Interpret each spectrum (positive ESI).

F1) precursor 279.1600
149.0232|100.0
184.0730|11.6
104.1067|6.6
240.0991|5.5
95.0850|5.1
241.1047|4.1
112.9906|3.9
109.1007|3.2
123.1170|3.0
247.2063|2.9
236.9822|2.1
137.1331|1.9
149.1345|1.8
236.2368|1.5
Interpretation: Ion C16H23O4+, likely [M+H]+ of C16H22O4; structure open. Estimated probability 0.95. RT 410 s.
Possible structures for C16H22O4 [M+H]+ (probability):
- 0.30 Dibutyl phthalate, CCCCOC(=O)c1ccccc1C(=O)OCCCC
- 0.07 Diisobutyl phthalate, CC(C)COC(=O)c1ccccc1C(=O)OCC(C)C
- 0.05 MEHP, CCCCC(CC)COC(=O)c1ccccc1C(=O)O
- 0.58 something else
Peak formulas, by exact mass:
- 95.0850: C7H11+
- 149.0232: C8H5O3+
- 184.0730: C9H12O4+•

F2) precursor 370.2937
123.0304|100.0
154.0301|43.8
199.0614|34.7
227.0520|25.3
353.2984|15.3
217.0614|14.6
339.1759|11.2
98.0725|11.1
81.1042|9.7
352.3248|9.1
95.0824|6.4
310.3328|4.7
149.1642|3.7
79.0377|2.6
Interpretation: Tentative composition C21H40NO4+. RT 415 s.

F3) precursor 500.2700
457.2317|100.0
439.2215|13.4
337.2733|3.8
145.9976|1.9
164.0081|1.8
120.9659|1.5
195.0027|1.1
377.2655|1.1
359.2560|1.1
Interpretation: A weak lead: LPE 18:2, C23H44NO7P, [M+Na]+. Estimated probability 0.52. RT 419 s.
Peak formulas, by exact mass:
- 439.2215: C21H37NaO6P+
- 457.2317: C21H39NaO7P+

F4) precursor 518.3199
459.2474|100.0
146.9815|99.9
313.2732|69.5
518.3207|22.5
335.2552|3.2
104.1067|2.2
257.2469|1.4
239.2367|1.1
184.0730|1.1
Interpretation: A weak lead: LPC 16:0, C24H50NO7P, [M+Na]+. Estimated probability 0.64. RT 427 s.
Peak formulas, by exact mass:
- 146.9815: C2H5NaO4P+
- 313.2732: C19H37O3+
- 459.2474: C21H41NaO7P+
- 518.3207: precursor

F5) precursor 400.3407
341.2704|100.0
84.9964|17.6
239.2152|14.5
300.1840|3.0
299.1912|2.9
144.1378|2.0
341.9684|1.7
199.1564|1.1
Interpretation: Composition C23H46NO4+; not identified further. A better scan would help confirm this. RT 429 s.

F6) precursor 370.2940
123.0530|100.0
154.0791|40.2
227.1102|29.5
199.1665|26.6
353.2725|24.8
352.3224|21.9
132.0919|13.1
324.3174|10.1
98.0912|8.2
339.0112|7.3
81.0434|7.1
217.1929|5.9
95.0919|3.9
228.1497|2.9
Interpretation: Tentative composition C21H40NO4+. RT 435 s.

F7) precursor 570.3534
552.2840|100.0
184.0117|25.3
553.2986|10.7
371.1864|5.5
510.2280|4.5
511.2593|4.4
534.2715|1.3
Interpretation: Tentative composition C30H53NO7P+. A better scan would help confirm this. Some main peaks are unassigned, so the spectrum may be mixed. RT 435 s.

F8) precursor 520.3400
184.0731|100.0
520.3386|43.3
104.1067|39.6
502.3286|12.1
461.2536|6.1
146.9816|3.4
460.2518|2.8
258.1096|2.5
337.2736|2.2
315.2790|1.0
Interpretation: Ion C26H51NO7P+, likely [M+H]+ of C26H50NO7P; structure open. Likely class: Glycerophospholipids. Estimated probability 0.96. RT 438 s.
Peak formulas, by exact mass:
- 104.1067: C5H14NO+
- 184.0731: C5H15NO4P+
- 502.3286: C26H49NO6P+
- 520.3386: precursor

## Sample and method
MS platform: LTQ Velos ETD
Preparation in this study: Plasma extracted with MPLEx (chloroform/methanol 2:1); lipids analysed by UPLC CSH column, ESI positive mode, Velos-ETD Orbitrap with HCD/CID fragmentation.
Method: LC-MS/MS lipidomics, positive mode
Run type: pooled QC
Project: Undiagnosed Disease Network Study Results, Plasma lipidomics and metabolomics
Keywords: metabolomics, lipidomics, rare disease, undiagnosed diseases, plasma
